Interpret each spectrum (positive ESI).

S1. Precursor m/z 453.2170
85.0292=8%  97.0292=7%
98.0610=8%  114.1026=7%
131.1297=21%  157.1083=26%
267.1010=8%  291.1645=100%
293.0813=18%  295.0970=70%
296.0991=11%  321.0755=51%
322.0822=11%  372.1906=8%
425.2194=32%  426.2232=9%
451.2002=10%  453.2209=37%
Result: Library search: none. No confident formula. Precursor loses C6H10O5 to 291.1645. Low-mass fragments fit 157.1083 C6H13N4O+, 131.1297 C5H15N4+, 114.1026 C5H12N3+, 98.0610 C5H8NO+, 97.0292 C5H5O2+, 85.0292 C4H5O2+. Observed at 191 s.

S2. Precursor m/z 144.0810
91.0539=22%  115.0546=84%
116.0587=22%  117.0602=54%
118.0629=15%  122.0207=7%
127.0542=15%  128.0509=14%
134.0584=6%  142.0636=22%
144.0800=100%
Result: Ion formula C10H10N+; adduct and structure open. This ion alone may not settle the call. Observed at 71 s.

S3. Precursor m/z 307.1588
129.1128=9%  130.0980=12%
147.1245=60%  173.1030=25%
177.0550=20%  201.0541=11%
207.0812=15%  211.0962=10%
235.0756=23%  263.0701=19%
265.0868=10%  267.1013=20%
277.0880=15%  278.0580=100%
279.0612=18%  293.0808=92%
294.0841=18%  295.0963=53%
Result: Reads as metal adduct ion. (p = 0.56). Observed at 195 s.

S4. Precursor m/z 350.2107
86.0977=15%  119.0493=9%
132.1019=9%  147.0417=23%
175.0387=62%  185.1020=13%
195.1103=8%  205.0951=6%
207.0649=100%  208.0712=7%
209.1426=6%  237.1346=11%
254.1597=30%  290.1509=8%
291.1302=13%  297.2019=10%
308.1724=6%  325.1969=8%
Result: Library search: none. Tentative formulas, best first: C16H33NO5P+, score 0.09. Observed at 179 s.

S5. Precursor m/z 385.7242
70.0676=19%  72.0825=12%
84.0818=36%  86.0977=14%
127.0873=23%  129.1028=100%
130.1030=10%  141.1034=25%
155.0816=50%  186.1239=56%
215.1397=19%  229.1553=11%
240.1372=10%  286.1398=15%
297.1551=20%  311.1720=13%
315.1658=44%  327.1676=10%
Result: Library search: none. No confident formula. Low-mass fragments fit 141.1034 C7H13N2O+, 129.1028 C6H13N2O+, 127.0873 C6H11N2O+, 84.0818 C5H10N+. Observed at 194 s.

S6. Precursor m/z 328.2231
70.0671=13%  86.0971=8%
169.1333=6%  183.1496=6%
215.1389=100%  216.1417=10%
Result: [M+H]+ of C16H29N3O4; a weak lead is CCC(C)C(NC(=O)C1CCCN1C(=O)C(N)C(C)C)C(=O)O or something close to it. (p = 0.52). Observed at 192 s.
Annotated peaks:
  215.1389 C10H19N2O3+ (loss of C6H11NO)
  183.1496 C10H19N2O+ (loss of C6H11NO3)
  169.1333 C9H17N2O+ (loss of C7H13NO3)
  86.0971 C5H12N+
Chance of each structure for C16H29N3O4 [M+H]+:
  Ile-Pro-Val, CCC(C)C(N)C(=O)N1CCCC1C(=O)NC(C(=O)O)C(C)C (29%)
  Leu-Pro-Val, CC(C)CC(N)C(=O)N1CCCC1C(=O)NC(C(=O)O)C(C)C (10%)
  CCC(C)C(NC(=O)C1CCCN1C(=O)C(N)C(C)C)C(=O)O (3%)
  other (58%)

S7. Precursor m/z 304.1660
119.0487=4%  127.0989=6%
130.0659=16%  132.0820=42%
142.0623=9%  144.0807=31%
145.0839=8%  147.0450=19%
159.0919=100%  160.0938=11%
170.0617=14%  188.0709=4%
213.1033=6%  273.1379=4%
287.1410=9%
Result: Likely tryptophylvaline, CC(C)C(NC(=O)C(N)Cc1c[nH]c2ccccc12)C(=O)O or a close isomer (C16H21N3O3, [M+H]+). Class: Carboxylic acids and derivatives. (p = 0.70). Observed at 176 s.
Annotated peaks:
  287.1410 C16H19N2O3+ (loss of NH3)
  213.1033 C13H13N2O+ (loss of C3H9NO2)
  188.0709 C11H10NO2+ (loss of C5H12N2O)
  159.0919 C10H11N2+ (loss of C6H11NO3)
  147.0450 C9H7O2+ (loss of C7H15N3O)
  144.0807 C10H10N+ (loss of C6H12N2O3)
  142.0623 C5H8N3O2+ (loss of C11H14O)
  132.0820 C9H10N+ (loss of C7H12N2O3)
  130.0659 C9H8N+ (loss of C7H14N2O3)
  119.0487 C8H7O+ (loss of C8H15N3O2)
Chance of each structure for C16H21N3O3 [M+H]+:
  tryptophylvaline, CC(C)C(NC(=O)C(N)Cc1c[nH]c2ccccc12)C(=O)O (70%)
  other (30%)

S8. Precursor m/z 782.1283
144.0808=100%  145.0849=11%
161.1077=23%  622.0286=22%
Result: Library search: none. No confident formula. Low-mass fragments fit 161.1077 C10H13N2+, 144.0808 C10H10N+. Observed at 73 s.

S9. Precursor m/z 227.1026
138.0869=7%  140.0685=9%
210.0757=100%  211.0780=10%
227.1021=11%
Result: [M+H]+ of C10H14N2O4; a weak lead is Porphobilinogen, NCc1[nH]cc(CCC(=O)O)c1CC(=O)O or something close to it. (p = 0.62). Observed at 86 s.
Annotated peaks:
  227.1021 C10H15N2O4+ (precursor)
  210.0757 C10H12NO4+ (loss of NH3)
Chance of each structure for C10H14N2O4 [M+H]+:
  Porphobilinogen, NCc1[nH]cc(CCC(=O)O)c1CC(=O)O (44%)
  other (56%)

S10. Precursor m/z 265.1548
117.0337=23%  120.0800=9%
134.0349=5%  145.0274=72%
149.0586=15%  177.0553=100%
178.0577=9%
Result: Best ion formula, uncertain: C14H21N2O3+. This spectrum alone may not be enough to confirm it. (p = 0.68). Observed at 114 s.
Annotated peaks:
  177.0553 C10H9O3+ (loss of C4H12N2)
  117.0337 C8H5O+ (loss of C6H16N2O2)
Chance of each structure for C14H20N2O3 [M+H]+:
  Feruloylputrescine, COc1cc(C=CC(=O)NCCCCN)ccc1O (39%)
  other (61%)

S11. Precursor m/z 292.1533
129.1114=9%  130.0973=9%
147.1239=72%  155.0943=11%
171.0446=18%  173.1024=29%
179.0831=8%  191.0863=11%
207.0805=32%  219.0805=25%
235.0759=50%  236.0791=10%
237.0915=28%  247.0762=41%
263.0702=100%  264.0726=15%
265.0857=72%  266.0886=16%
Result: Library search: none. No confident formula. Low-mass fragments fit 147.1239 C5H15N4O+, 130.0973 C5H12N3O+. Observed at 196 s.

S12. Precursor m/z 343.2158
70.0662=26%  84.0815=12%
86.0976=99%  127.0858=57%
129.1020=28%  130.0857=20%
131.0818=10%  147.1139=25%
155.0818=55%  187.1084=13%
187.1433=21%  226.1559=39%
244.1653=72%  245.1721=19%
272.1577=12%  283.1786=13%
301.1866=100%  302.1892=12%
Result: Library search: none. No confident formula. Low-mass fragments fit 131.0818 C5H11N2O2+, 84.0815 C5H10N+, 70.0662 C4H8N+. Observed at 171 s.

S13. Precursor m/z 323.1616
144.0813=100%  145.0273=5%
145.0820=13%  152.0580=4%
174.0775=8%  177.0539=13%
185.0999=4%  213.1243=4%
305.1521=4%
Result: Best ion formula, uncertain: C16H23N2O5+. (p = 0.57). Observed at 66 s.
Annotated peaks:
  213.1243 C10H17N2O3+ (loss of C6H6O2)
  144.0813 C10H10N+ (loss of C6H13NO5)

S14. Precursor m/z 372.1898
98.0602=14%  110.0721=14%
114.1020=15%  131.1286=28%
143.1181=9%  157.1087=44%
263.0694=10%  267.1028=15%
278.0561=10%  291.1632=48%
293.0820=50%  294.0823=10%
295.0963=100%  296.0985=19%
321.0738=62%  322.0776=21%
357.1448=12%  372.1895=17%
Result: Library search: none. No confident formula. Low-mass fragments fit 131.1286 C5H15N4+, 114.1020 C5H12N3+. Observed at 191 s.

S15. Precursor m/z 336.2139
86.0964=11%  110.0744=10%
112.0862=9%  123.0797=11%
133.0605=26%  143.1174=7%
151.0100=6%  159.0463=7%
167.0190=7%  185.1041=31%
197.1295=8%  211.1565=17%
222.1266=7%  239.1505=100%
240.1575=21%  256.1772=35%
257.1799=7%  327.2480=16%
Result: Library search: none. No confident formula. Low-mass fragments fit 86.0964 C5H12N+. Observed at 184 s.

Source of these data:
Source given for the study: food fermentation metagenome
MS platform: maXis
Preparation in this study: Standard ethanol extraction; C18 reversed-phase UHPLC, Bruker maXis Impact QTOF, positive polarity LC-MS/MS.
Extract: ethanol
Food category: Yeast
Material: European Ale Yeast
Method: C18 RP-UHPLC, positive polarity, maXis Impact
Dataset: GFOP - Food - Plate18 fermentedLQ
MassIVE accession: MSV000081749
